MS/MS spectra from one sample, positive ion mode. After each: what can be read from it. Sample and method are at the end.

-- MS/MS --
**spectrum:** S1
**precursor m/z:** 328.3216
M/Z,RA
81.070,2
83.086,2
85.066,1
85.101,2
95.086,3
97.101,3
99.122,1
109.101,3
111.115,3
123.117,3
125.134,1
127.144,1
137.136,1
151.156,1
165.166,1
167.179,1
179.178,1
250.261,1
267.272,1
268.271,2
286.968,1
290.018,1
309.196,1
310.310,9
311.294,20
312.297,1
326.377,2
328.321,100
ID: Likely NAE 18:0, CCCCCCCCCCCCCCCCCC(=O)NCCO or a close isomer (C20H41NO2, [M+H]+). Likely class: Organonitrogen compounds. RT = 360 s.
Fragment ions: 81.070 C6H9+; 83.086 C6H11+; 85.066 C5H9O+; 85.101 C6H13+; 95.086 C7H11+; 97.101 C7H13+; 109.101 C8H13+; 123.117 C9H15+; 167.179 C12H23+ (C8H19NO2 lost); 310.310 C20H40NO+ (H2O lost); 311.294 C20H39O2+ (NH3 lost); 328.321 C20H42NO2+ (precursor)
Candidates for C20H41NO2 [M+H]+, with the chance of each: NAE 18:0, CCCCCCCCCCCCCCCCCC(=O)NCCO 0.80; not listed 0.20

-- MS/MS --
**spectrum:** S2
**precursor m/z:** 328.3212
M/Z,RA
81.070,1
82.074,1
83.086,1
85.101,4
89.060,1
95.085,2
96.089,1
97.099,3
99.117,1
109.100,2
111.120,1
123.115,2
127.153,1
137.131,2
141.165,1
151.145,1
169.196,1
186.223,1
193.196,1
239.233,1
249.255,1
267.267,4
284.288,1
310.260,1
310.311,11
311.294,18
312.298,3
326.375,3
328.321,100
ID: Ion formula C20H42NO2+; adduct and structure open. This scan alone may not settle the call. RT = 361 s.
Fragment ions: 81.070 C6H9+; 85.101 C6H13+; 95.085 C7H11+; 99.117 C7H15+; 310.311 C20H40NO+ (H2O lost); 311.294 C20H39O2+ (NH3 lost); 328.321 C20H42NO2+ (precursor)

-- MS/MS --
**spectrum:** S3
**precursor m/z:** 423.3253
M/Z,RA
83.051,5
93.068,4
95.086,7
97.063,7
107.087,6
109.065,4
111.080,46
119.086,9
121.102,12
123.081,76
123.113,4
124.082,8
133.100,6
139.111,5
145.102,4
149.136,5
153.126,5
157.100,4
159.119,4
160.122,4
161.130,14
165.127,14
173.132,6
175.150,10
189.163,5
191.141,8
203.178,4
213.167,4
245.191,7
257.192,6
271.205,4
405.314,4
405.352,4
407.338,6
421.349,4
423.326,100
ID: Low-mass fragments fit 145.102 C11H13+, 123.081 C8H11O+, 119.086 C9H11+, 109.065 C7H9O+, 95.086 C7H11+. No formula scored well. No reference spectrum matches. RT = 362 s

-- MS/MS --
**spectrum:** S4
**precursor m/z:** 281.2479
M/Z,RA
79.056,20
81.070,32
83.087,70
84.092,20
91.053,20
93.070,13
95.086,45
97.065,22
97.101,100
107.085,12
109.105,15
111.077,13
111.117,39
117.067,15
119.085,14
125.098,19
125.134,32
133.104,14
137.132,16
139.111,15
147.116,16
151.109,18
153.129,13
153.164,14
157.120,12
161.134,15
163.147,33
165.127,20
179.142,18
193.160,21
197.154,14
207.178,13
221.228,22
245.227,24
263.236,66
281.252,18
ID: Ion formula C18H33O2+; adduct and structure open. This scan alone may not settle the call. RT = 364 s.
Fragment ions: 81.070 C6H9+; 83.087 C6H11+ (C12H22O2 lost); 91.053 C7H7+ (C11H26O2 lost); 93.070 C7H9+ (C11H24O2 lost); 95.086 C7H11+ (C11H22O2 lost); 97.065 C6H9O+ (C12H24O lost); 97.101 C7H13+ (C11H20O2 lost); 107.085 C8H11+ (C10H22O2 lost); 111.117 C8H15+ (C10H18O2 lost); 119.085 C9H11+ (C9H22O2 lost); 137.132 C10H17+ (C8H16O2 lost); 153.164 C11H21+ (C7H12O2 lost); 165.127 C11H17O+ (C7H16O lost); 193.160 C13H21O+ (C5H12O lost); 197.154 C12H21O2+ (C6H12 lost); 245.227 C18H29+ (2 H2O lost)

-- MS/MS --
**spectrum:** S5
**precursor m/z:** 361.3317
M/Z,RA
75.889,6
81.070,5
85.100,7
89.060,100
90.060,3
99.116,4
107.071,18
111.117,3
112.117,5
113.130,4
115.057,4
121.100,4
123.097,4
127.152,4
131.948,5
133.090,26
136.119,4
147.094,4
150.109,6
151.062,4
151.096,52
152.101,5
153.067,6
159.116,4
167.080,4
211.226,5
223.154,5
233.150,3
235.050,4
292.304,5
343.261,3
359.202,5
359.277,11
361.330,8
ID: Tentatively 2-[2-(2-pentadecoxyethoxy)ethoxy]ethanol, CCCCCCCCCCCCCCCOCCOCCOCCO or a related isomer (C21H44O4, [M+H]+). Likely class: Organooxygen compounds. This scan alone may not settle the call. RT = 368 s.
Fragment ions: 81.070 C6H9+; 99.116 C7H15+; 107.071 C4H11O3+; 151.096 C6H15O4+; 361.330 C21H45O4+ (precursor)
Candidates for C21H44O4 [M+H]+, with the chance of each: 2-[2-(2-pentadecoxyethoxy)ethoxy]ethanol, CCCCCCCCCCCCCCCOCCOCCOCCO 0.70; not listed 0.30

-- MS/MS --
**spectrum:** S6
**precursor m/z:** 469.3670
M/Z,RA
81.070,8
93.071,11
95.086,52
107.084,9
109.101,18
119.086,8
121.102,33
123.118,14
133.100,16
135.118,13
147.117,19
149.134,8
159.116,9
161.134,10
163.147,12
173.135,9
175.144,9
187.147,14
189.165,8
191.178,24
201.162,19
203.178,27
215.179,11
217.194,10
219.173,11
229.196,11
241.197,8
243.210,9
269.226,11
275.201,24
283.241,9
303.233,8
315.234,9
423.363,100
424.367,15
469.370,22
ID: Ion formula C31H49O3+; adduct and structure open. This scan alone may not settle the call. RT = 369 s.
Fragment ions: 81.070 C6H9+; 93.071 C7H9+; 95.086 C7H11+; 109.101 C8H13+; 119.086 C9H11+; 121.102 C9H13+; 147.117 C11H15+; 159.116 C12H15+; 189.165 C14H21+; 215.179 C16H23+; 229.196 C17H25+; 243.210 C18H27+; 269.226 C20H29+; 275.201 C18H27O2+ (C13H22O lost); 283.241 C21H31+ (C10H18O3 lost); 303.233 C20H31O2+ (C11H18O lost); 423.363 C30H47O+ (CH2O2 lost); 469.370 C31H49O3+ (precursor)

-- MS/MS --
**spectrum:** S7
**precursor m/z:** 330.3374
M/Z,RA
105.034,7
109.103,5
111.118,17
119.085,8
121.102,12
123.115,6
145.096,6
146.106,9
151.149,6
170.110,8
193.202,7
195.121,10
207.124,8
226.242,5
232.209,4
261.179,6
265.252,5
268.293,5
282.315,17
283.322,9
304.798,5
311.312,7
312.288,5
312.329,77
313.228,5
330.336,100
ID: Low-mass fragments fit 119.085 C9H11+, 111.118 C8H15+. No formula scored well. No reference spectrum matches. RT = 373 s

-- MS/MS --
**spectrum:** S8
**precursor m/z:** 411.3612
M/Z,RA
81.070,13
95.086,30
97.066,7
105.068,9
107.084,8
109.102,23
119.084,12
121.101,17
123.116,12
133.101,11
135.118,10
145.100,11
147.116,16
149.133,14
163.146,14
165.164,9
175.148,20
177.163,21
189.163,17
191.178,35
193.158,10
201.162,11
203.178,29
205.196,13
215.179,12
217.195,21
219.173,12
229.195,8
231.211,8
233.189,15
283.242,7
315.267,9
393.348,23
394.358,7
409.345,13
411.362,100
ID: Ion formula C29H47O+; adduct and structure open. This scan alone may not settle the call. RT = 379 s.
Fragment ions: 81.070 C6H9+; 95.086 C7H11+; 109.102 C8H13+; 121.101 C9H13+; 123.116 C9H15+; 133.101 C10H13+; 135.118 C10H15+; 145.100 C11H13+; 149.133 C11H17+; 165.164 C12H21+; 175.148 C13H19+; 177.163 C13H21+; 193.158 C13H21O+; 205.196 C15H25+; 215.179 C16H23+ (C13H24O lost); 217.195 C16H25+ (C13H22O lost); 229.195 C17H25+ (C12H22O lost); 231.211 C17H27+ (C12H20O lost); 283.242 C21H31+ (C8H16O lost); 394.358 C29H46+•; 411.362 C29H47O+ (precursor)

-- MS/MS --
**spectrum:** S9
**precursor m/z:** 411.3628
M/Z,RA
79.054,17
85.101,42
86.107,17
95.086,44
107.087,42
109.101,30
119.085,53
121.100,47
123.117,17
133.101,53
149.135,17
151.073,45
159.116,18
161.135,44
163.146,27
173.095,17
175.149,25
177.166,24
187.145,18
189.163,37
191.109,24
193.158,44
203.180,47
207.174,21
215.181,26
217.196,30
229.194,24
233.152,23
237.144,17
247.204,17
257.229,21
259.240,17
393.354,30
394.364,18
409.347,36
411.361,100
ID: Ion formula C29H47O+; adduct and structure open. RT = 380 s

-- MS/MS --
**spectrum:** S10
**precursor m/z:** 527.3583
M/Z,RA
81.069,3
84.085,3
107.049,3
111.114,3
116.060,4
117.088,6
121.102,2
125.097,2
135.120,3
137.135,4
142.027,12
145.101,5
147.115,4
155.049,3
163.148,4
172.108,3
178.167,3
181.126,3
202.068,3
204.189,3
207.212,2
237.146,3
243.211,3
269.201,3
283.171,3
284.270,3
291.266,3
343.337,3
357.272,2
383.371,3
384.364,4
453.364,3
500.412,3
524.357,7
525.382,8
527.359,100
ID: Low-mass fragments fit 172.108 C7H14N3O2+, 163.148 C12H19+, 145.101 C11H13+, 107.049 C7H7O+, 81.069 C6H9+. No formula scored well. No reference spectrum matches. RT = 384 s

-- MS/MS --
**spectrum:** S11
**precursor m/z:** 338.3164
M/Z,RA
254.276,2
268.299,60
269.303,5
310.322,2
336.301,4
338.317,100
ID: Ranked ion formulas (unconfirmed): C20H40N3O+ (54% of fragment height). The first would be C20H39N3O as [M+H]+. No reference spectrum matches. RT = 386 s

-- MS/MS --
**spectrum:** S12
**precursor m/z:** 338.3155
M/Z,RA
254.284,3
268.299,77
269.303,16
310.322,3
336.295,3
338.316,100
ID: Ranked ion formulas (unconfirmed): C20H40N3O+ (39% of fragment height). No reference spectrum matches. RT = 387 s

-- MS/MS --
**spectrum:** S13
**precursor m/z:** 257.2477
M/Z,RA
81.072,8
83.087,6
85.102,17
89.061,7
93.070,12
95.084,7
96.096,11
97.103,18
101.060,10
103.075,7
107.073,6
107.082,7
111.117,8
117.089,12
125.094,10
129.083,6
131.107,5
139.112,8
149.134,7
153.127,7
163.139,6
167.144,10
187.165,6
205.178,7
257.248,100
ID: Ion formula C16H33O2+; adduct and structure open. RT = 388 s

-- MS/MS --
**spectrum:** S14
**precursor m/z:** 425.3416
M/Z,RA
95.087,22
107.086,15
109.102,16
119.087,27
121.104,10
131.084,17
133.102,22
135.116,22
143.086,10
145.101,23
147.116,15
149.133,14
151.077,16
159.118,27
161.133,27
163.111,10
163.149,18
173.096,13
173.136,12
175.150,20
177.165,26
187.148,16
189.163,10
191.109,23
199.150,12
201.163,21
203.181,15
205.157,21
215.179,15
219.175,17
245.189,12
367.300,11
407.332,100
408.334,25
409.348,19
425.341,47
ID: Losses from the precursor: H2O to 407.332. Low-mass fragments fit 163.149 C12H19+, 161.133 C12H17+, 149.133 C11H17+, 147.116 C11H15+, 145.101 C11H13+, 143.086 C11H11+, 135.116 C10H15+, 107.086 C8H11+. No formula scored well. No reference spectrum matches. RT = 388 s

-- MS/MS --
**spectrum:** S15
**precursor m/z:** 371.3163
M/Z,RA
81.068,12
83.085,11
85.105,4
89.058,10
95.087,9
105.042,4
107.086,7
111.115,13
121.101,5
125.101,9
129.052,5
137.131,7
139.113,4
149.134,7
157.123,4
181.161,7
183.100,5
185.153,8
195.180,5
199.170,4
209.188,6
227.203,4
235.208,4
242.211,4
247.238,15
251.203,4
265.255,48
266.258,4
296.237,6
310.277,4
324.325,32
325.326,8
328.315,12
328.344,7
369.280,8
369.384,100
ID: Tentative composition C22H43O4+. Much of the strong signal is not assigned to this ion. RT = 391 s

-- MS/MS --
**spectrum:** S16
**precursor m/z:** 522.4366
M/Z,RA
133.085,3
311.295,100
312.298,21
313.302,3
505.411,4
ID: Ion formula C28H60NO7+; adduct and structure open. Much of the strong signal is not assigned to this ion. RT = 393 s

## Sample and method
Organism: Homo sapiens
Mass spectrometer: maXis
Study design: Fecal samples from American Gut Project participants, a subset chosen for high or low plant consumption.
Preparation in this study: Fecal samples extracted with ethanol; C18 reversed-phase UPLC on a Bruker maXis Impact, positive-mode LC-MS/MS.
Run details: material: feces; extract: ethanol; method: C18 RP-UPLC, Bruker maXis Impact, positive mode
Dataset: AGP high/low plant consumption subset
MassIVE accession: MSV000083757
